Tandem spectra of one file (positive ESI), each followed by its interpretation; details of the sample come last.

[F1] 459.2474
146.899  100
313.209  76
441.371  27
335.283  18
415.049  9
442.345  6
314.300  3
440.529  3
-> Best ion formula, uncertain: C21H41NaO7P+. This scan alone may not settle the call. Some main peaks are unassigned, so the spectrum may be mixed. It comes off at 7.4 min.

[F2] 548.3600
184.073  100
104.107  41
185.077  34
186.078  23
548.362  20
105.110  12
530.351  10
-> A weak lead: LPC 20:3, C28H52NO7P, [M+H]+. What was isolated is the M+2 isotope of that ion. Estimated probability 0.51. It comes off at 7.4 min.

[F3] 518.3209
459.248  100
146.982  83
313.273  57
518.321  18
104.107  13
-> A weak lead: LPC 16:0, C24H50NO7P, [M+Na]+. Estimated probability 0.64. It comes off at 7.5 min.
Peaks:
518.321 precursor
459.248 C21H41NaO7P+
313.273 C19H37O3+
146.982 C2H5NaO4P+
104.107 C5H14NO+

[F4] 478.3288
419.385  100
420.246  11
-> The ion is C24H49NO6P+. This scan alone may not settle the call. Some main peaks are unassigned, so the spectrum may be mixed. It comes off at 7.6 min.

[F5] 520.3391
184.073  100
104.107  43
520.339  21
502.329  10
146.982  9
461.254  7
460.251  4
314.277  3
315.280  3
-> Ion C26H51NO7P+, likely [M+H]+ of C26H50NO7P; structure open. Estimated probability 0.95. It comes off at 7.3 min.
Peaks:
520.339 precursor
502.329 C26H49NO6P+
184.073 C5H15NO4P+
104.107 C5H14NO+

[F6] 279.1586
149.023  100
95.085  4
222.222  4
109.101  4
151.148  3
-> [M+H]+ of C16H22O4; a weak lead is Dibutyl phthalate, CCCCOC(=O)c1ccccc1C(=O)OCCCC or something close to it. Estimated probability 0.51. It comes off at 7.1 min.
Candidates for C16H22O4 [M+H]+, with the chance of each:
Dibutyl phthalate, CCCCOC(=O)c1ccccc1C(=O)OCCCC, p=51%
Diisobutyl phthalate, CC(C)COC(=O)c1ccccc1C(=O)OCC(C)C, p=7%
MEHP, CCCCC(CC)COC(=O)c1ccccc1C(=O)O, p=5%
something else, p=37%
Peaks:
149.023 C8H5O3+
95.085 C7H11+

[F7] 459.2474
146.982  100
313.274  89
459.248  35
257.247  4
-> [M+Na]+ of C21H41O7P; a weak lead is C=COP(=O)(O)OCC(O)COC(=O)CCCCCCCCCCCCCCC or something close to it. Likely class: Glycerophospholipids. Estimated probability 0.51. It comes off at 7.4 min.
Candidates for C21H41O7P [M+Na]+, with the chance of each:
C=COP(=O)(O)OCC(O)COC(=O)CCCCCCCCCCCCCCC, p=25%
CCCCCCCCCCCCCCCC(=O)OCC(O)COP1(=O)OCCO1 (in silico), p=10%
something else, p=65%
Peaks:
459.248 precursor
313.274 C19H37O3+
257.247 C16H33O2+
146.982 C2H5NaO4P+

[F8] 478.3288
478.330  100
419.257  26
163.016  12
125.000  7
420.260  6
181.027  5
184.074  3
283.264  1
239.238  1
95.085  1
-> Probably LPC O-16:2, C24H48NO6P, as [M+H]+. Estimated probability 0.74. It comes off at 7.6 min.
Peaks:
478.330 precursor
419.257 C21H40O6P+
283.264 C18H35O2+
239.238 C16H31O+
184.074 C5H15NO4P+
181.027 C5H10O5P+
163.016 C5H8O4P+
125.000 C2H6O4P+

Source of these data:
Instrument: LTQ Velos ETD
Preparation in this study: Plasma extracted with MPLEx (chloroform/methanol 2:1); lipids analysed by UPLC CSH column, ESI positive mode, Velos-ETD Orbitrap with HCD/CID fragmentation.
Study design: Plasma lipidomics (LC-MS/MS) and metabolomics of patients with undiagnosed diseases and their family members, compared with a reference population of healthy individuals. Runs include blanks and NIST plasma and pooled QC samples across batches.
Run type: pooled QC
Method: LC-MS/MS lipidomics, positive mode
Title: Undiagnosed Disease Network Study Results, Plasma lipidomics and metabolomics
